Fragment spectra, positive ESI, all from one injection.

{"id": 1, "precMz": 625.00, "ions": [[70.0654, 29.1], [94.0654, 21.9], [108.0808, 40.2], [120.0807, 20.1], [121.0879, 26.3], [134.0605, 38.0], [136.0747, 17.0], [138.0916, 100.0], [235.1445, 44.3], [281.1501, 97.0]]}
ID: Likely inorganic or metal-containing ion. A better scan would help confirm this. Estimated probability 0.78. RT 46 s.

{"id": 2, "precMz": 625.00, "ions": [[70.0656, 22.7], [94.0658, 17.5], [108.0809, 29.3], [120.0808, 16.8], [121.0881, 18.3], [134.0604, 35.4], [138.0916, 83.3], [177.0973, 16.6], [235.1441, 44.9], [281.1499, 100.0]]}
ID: Likely inorganic or metal-containing ion. A better scan would help confirm this. Estimated probability 0.78. RT 46 s.

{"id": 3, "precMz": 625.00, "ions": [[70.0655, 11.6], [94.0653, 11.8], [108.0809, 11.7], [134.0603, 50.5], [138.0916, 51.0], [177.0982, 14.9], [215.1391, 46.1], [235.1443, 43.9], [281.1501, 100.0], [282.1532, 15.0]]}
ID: Likely inorganic or metal-containing ion. A better scan would help confirm this. Estimated probability 0.78. RT 44 s.

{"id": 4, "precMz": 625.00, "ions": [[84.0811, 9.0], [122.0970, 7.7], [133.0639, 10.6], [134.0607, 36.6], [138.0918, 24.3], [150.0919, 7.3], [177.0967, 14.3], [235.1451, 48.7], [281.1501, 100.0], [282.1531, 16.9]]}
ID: Likely inorganic or metal-containing ion. A better scan would help confirm this. Estimated probability 0.78. RT 42 s.

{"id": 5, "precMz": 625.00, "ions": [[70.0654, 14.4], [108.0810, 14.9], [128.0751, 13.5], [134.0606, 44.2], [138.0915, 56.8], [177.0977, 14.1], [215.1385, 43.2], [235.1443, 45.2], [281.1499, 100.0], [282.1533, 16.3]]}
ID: Likely inorganic or metal-containing ion. A better scan would help confirm this. Estimated probability 0.78. RT 45 s.

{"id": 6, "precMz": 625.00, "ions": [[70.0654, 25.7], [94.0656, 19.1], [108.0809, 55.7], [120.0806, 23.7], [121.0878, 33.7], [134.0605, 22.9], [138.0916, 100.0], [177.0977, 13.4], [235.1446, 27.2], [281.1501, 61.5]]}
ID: Likely inorganic or metal-containing ion. A better scan would help confirm this. Estimated probability 0.78. RT 47 s.

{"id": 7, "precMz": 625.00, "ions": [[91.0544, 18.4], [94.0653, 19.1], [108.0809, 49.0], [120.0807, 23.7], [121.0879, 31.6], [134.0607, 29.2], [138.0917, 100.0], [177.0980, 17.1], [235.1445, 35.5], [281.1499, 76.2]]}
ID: Likely inorganic or metal-containing ion. A better scan would help confirm this. Estimated probability 0.78. RT 48 s.

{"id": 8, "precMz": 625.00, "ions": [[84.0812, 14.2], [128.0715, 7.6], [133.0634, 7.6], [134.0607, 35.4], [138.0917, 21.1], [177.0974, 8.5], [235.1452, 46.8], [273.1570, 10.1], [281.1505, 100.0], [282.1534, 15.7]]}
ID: Likely inorganic or metal-containing ion. A better scan would help confirm this. Estimated probability 0.78. RT 41 s.

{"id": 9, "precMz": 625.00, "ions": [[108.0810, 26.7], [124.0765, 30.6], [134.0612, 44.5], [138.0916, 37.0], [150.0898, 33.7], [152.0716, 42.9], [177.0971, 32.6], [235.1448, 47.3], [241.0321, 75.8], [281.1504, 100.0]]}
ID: Likely inorganic or metal-containing ion. A better scan would help confirm this. Estimated probability 0.78. RT 43 s.

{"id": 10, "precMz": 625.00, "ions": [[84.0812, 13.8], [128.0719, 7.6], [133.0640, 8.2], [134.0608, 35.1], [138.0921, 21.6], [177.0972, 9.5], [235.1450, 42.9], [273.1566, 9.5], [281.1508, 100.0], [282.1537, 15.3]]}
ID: Likely inorganic or metal-containing ion. A better scan would help confirm this. Estimated probability 0.78. RT 41 s.

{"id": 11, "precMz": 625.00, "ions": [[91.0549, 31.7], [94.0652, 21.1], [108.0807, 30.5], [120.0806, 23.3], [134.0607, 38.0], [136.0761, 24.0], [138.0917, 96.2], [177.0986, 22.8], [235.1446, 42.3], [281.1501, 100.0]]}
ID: Likely inorganic or metal-containing ion. A better scan would help confirm this. Estimated probability 0.78. RT 49 s.

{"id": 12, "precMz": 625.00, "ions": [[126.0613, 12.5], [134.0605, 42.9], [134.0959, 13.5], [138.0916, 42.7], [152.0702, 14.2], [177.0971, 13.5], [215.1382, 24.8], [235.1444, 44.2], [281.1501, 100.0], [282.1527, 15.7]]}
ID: Likely inorganic or metal-containing ion. A better scan would help confirm this. Estimated probability 0.78. RT 43 s.

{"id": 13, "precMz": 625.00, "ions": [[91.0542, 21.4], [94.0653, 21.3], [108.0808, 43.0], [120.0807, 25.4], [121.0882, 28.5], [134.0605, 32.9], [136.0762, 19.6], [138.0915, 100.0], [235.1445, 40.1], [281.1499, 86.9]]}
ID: Likely inorganic or metal-containing ion. A better scan would help confirm this. Estimated probability 0.78. RT 48 s.

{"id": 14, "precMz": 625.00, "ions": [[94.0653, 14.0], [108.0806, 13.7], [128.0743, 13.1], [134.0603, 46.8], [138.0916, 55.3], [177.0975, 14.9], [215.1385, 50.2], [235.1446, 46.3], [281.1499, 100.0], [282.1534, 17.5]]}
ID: Likely inorganic or metal-containing ion. A better scan would help confirm this. Estimated probability 0.78. RT 44 s.

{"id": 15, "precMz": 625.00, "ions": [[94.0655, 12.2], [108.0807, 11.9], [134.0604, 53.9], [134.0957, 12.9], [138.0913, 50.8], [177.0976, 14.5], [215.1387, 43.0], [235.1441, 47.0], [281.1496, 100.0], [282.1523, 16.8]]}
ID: Likely inorganic or metal-containing ion. A better scan would help confirm this. Estimated probability 0.78. RT 44 s.

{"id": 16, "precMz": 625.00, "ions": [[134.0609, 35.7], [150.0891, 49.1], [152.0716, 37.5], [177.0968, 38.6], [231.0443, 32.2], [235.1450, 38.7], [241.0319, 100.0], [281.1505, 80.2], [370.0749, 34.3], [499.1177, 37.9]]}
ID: Likely inorganic or metal-containing ion. A better scan would help confirm this. Estimated probability 0.78. RT 42 s.

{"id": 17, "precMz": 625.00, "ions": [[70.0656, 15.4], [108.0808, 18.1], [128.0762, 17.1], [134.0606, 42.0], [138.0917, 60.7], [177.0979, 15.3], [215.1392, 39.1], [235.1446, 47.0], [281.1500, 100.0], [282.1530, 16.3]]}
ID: Likely inorganic or metal-containing ion. A better scan would help confirm this. Estimated probability 0.78. RT 45 s.

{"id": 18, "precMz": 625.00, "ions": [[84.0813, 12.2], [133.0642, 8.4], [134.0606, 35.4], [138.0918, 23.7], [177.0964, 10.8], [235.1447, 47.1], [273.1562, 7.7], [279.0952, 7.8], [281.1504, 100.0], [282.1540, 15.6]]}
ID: Likely inorganic or metal-containing ion. A better scan would help confirm this. Estimated probability 0.78. RT 41 s.

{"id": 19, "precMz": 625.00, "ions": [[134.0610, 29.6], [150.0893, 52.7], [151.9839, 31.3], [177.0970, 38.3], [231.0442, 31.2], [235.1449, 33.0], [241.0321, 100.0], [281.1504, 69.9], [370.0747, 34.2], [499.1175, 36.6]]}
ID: Likely inorganic or metal-containing ion. A better scan would help confirm this. Estimated probability 0.78. RT 42 s.

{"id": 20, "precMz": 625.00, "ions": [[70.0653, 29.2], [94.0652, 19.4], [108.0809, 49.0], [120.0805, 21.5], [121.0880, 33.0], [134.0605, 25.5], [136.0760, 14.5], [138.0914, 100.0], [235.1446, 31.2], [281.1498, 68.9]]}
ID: Likely inorganic or metal-containing ion. A better scan would help confirm this. Estimated probability 0.78. RT 46 s.

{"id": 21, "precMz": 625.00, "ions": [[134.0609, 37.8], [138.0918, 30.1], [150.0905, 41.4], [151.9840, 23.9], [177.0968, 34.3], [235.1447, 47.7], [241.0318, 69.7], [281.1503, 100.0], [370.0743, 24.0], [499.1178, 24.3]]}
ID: Likely inorganic or metal-containing ion. A better scan would help confirm this. Estimated probability 0.78. RT 42 s.

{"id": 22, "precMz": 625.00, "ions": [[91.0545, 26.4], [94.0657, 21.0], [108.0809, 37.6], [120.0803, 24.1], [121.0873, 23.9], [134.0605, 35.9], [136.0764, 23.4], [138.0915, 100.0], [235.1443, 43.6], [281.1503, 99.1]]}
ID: Likely inorganic or metal-containing ion. A better scan would help confirm this. Estimated probability 0.78. RT 48 s.

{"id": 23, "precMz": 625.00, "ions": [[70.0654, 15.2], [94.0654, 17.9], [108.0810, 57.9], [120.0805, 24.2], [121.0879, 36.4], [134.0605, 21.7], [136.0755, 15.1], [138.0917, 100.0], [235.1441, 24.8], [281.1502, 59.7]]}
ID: Likely inorganic or metal-containing ion. A better scan would help confirm this. Estimated probability 0.78. RT 47 s.

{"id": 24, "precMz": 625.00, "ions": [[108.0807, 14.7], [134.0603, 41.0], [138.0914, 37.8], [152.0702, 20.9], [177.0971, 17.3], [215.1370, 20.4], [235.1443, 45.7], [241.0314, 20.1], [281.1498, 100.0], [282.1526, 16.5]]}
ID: Likely inorganic or metal-containing ion. A better scan would help confirm this. Estimated probability 0.78. RT 43 s.

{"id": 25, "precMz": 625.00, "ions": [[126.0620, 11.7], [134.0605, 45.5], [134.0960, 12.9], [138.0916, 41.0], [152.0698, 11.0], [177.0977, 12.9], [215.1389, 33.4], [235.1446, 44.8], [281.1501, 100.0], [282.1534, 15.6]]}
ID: Likely inorganic or metal-containing ion. A better scan would help confirm this. Estimated probability 0.78. RT 44 s.

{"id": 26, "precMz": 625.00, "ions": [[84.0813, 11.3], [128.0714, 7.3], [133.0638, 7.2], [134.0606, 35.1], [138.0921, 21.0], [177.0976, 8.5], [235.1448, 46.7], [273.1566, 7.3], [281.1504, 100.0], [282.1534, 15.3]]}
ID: Likely inorganic or metal-containing ion. A better scan would help confirm this. Estimated probability 0.78. RT 41 s.

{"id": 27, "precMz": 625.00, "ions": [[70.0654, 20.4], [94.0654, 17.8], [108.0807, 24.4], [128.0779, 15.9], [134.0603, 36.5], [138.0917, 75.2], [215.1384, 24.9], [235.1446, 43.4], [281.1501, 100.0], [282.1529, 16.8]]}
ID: Likely inorganic or metal-containing ion. A better scan would help confirm this. Estimated probability 0.78. RT 45 s.

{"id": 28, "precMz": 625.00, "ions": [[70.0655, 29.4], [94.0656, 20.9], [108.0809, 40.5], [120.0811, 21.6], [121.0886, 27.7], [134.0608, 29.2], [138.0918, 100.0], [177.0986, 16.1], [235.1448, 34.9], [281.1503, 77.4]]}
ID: Likely inorganic or metal-containing ion. A better scan would help confirm this. Estimated probability 0.78. RT 46 s.

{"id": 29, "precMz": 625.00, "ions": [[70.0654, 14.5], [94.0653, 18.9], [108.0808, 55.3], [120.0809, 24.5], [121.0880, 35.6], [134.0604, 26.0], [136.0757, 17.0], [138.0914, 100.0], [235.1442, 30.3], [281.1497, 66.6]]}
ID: Likely inorganic or metal-containing ion. A better scan would help confirm this. Estimated probability 0.78. RT 48 s.

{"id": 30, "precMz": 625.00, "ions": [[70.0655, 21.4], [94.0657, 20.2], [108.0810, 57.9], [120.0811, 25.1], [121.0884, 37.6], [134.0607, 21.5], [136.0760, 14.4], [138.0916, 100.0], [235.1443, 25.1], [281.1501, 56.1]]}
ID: Likely inorganic or metal-containing ion. A better scan would help confirm this. Estimated probability 0.78. RT 47 s.

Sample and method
Source given for the study: cover crops
Study design: Root exudates of 19 cover crop species grown hydroponically were profiled by LC-MS/MS in DIA mode. The design compares exudate chemistry across crop species, with three replicates per species plus QC, prep and water blanks.
Preparation in this study: Root exudates from hydroponic cultures; Acquity UPLC (T3 column) with Xevo G2-XS Q-TOF, positive mode, DIA acquisition.
Method: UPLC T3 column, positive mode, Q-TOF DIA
Material: root exudate
Setting: hydroponic
Title: CoverCrop RootExudates LCMS/MS DIA
MassIVE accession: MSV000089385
